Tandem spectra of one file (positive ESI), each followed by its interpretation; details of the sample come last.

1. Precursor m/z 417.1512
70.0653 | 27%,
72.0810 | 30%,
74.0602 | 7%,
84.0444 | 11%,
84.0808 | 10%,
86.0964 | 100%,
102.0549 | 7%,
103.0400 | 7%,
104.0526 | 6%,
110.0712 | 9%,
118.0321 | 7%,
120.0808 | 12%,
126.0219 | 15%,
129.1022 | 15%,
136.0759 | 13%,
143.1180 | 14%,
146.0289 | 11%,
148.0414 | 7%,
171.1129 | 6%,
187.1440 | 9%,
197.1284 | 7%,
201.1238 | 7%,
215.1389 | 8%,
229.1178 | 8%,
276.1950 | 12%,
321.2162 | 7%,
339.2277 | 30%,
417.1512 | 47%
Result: Small ions: 143.1180 C7H15N2O+, 136.0759 C8H10NO+, 120.0808 C8H10N+, 110.0712 C5H8N3+, 102.0549 C4H8NO2+, 86.0964 C5H12N+, 84.0808 C5H10N+, 84.0444 C4H6NO+, 74.0602 C3H8NO+, 72.0810 C4H10N+, 70.0653 C4H8N+. Possible markers: 86.0964 (leucine or isoleucine immonium), 70.0653 (proline immonium). Tentative formulas, best first: C18H29N2O5S2+ (81% of fragment height). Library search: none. Elutes at 131 s.

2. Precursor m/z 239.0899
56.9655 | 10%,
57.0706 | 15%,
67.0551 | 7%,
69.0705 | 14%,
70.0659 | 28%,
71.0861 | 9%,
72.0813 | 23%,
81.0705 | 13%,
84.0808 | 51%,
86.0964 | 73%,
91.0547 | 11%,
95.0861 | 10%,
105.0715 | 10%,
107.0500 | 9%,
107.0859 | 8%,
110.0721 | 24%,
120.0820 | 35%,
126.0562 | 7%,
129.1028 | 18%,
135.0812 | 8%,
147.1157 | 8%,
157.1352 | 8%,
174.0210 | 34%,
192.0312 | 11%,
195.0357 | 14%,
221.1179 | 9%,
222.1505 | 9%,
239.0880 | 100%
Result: Small ions: 129.1028 C6H13N2O+, 107.0859 C8H11+, 95.0861 C7H11+, 86.0964 C5H12N+, 84.0808 C5H10N+, 81.0705 C6H9+, 72.0813 C4H10N+, 71.0861 C5H11+, 70.0659 C4H8N+, 69.0705 C5H9+, 67.0551 C5H7+, 57.0706 C4H9+. Possible markers: 86.0964 (leucine or isoleucine immonium), 84.0808 (lysine or pipecolate immonium), 70.0659 (proline immonium). Tentative formulas, best first: C6H16N4O4P+ (67% of fragment height). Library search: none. Elutes at 132 s.

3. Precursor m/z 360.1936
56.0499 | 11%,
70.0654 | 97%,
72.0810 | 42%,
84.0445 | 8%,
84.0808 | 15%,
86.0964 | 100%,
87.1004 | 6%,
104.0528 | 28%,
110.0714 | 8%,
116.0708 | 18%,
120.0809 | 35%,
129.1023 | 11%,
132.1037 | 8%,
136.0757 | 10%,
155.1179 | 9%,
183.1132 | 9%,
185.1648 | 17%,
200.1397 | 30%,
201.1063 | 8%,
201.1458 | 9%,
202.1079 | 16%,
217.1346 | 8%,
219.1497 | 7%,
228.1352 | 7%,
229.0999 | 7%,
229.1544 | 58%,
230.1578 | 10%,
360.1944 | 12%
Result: [M+H]+ of C19H25N3O4; a weak lead is Phe-Pro-Pro, NC(Cc1ccccc1)C(=O)N1CCCC1C(=O)N1CCCC1C(=O)O or something close to it. This scan alone may not settle the call. Elutes at 134 s.
Fragment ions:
56.0499 C3H6N+
70.0654 C4H8N+
72.0810 C4H10N+
84.0445 C4H6NO+
84.0808 C5H10N+
86.0964 C5H12N+
110.0714 C5H8N3+
116.0708 C5H10NO2+
120.0809 C8H10N+
129.1023 C6H13N2O+
136.0757 C8H10NO+
155.1179 C8H15N2O+
183.1132 C9H15N2O2+ (C10H11NO2 lost)
185.1648 C10H21N2O+ (C9H5NO3 lost)
200.1397 C9H18N3O2+ (C10H8O2 lost)
202.1079 C9H16NO4+ (C10H10N2 lost)
217.1346 C13H17N2O+ (C6H9NO3 lost)
219.1497 C13H19N2O+ (C6H7NO3 lost)
228.1352 C10H18N3O3+ (C9H8O lost)
229.0999 C18H13+ (CH13N3O4 lost)
229.1544 C11H21N2O3+ (C8H5NO lost)
360.1944 precursor
Ranked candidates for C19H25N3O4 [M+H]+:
Phe-Pro-Pro, NC(Cc1ccccc1)C(=O)N1CCCC1C(=O)N1CCCC1C(=O)O 60%
not listed 40%

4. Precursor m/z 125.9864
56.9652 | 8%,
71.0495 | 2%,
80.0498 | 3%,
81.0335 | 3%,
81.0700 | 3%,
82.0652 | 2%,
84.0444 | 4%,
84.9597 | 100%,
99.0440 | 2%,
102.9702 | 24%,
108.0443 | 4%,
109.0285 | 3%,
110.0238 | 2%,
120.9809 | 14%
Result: Probably not a sample metabolite as such: calcium adduct ion, CaC3H4NO2+. Elutes at 134 s.

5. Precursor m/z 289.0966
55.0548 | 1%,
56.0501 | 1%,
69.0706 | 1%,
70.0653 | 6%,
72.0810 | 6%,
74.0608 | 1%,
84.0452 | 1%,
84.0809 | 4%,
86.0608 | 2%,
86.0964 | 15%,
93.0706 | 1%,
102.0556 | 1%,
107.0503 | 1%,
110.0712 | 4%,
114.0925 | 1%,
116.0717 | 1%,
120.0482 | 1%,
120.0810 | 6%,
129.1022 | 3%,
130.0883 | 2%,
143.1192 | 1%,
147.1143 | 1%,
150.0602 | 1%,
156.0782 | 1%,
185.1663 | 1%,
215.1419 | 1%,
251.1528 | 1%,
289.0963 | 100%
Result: Small ions: 120.0810 C8H10N+, 86.0964 C5H12N+, 86.0608 C4H8NO+, 84.0809 C5H10N+, 84.0452 C4H6NO+, 72.0810 C4H10N+, 70.0653 C4H8N+. Possible markers: 120.0810 (phenylalanine immonium), 86.0964 (leucine or isoleucine immonium), 84.0809 (lysine or pipecolate immonium). Tentative formulas, best first: C18H13N2O2+ (67% of fragment height); C10H17N4O4S+ (83% of fragment height). Top candidate: [M+H]+ of C18H12N2O2. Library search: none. Elutes at 133 s.

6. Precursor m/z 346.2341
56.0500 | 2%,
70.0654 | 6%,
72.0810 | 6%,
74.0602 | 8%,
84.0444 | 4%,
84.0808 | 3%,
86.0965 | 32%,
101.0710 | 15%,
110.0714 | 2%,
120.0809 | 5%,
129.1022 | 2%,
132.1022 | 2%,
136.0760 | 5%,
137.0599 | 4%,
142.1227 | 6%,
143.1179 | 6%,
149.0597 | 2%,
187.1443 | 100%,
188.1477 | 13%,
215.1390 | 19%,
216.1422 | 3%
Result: [M+H]+ of C16H31N3O5; a weak lead is Thr-Leu-Ile, CCC(C)C(NC(=O)C(CC(C)C)NC(=O)C(N)C(C)O)C(=O)O or something close to it. Elutes at 136 s.
Fragment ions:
70.0654 C4H8N+
72.0810 C4H10N+
74.0602 C3H8NO+
86.0965 C5H12N+
101.0710 C4H9N2O+
120.0809 C8H10N+
136.0760 C8H10NO+
137.0599 C8H9O2+
142.1227 C8H16NO+
143.1179 C7H15N2O+
187.1443 C9H19N2O2+ (C7H13NO3 lost)
215.1390 C10H19N2O3+ (C6H13NO2 lost)
Ranked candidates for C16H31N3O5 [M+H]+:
Thr-Ile-Ile, CCC(C)C(NC(=O)C(NC(=O)C(N)C(C)O)C(C)CC)C(=O)O 13%
Thr-Ile-Leu, CCC(C)C(NC(=O)C(N)C(C)O)C(=O)NC(CC(C)C)C(=O)O 7%
Thr-Leu-Ile, CCC(C)C(NC(=O)C(CC(C)C)NC(=O)C(N)C(C)O)C(=O)O 5%
not listed 75%

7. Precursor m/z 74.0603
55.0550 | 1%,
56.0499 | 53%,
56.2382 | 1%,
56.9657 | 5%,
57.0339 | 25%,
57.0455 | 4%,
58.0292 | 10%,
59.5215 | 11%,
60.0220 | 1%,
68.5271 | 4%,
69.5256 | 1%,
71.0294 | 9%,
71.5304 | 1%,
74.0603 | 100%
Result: Likely formula C3H7NO ([M+H]+, ion C3H8NO+). Elutes at 135 s.
Fragment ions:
56.0499 C3H6N+ (H2O lost)
57.0339 C3H5O+ (NH3 lost)
58.0292 C2H4NO+ (CH4 lost)
74.0603 precursor
Ranked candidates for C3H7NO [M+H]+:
Aminoacetone, CC(=O)CN 27%
Propanamide, CCC(N)=O 4%
3-Aminopropanal, NCCC=O 3%
not listed 66%

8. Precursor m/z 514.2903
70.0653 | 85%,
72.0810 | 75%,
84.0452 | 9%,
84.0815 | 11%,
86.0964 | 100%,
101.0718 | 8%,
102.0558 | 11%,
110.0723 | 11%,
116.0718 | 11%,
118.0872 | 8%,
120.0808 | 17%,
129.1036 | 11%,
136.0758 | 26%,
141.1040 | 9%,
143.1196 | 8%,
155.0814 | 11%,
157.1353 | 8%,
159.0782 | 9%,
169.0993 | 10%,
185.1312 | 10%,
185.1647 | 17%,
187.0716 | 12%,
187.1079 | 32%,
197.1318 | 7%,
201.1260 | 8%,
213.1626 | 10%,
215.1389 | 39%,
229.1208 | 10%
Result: Small ions: 136.0758 C8H10NO+, 120.0808 C8H10N+, 118.0872 C5H12NO2+, 102.0558 C4H8NO2+, 101.0718 C4H9N2O+, 86.0964 C5H12N+, 84.0815 C5H10N+, 84.0452 C4H6NO+, 72.0810 C4H10N+, 70.0653 C4H8N+. Possible markers: 136.0758 (tyrosine immonium), 120.0808 (phenylalanine immonium), 86.0964 (leucine or isoleucine immonium). No confident formula. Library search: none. Elutes at 132 s.

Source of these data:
Sample origin: Mus musculus
MS platform: Q-Exactive
Preparation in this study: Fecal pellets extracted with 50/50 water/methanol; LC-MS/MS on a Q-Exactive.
Run details: medium: high-fat diet; time: collection 9; genotype: LDLR knockout; dose: 8 weeks; extract: 50/50 water/methanol; cage: 2; latitude and longitude as deposited: 32.84 N, 117.26 W; material: feces; setting: In chamber; treatment: intermittent hypoxia (IHH)
Project: Mouse Fecal Metabolites
Accession: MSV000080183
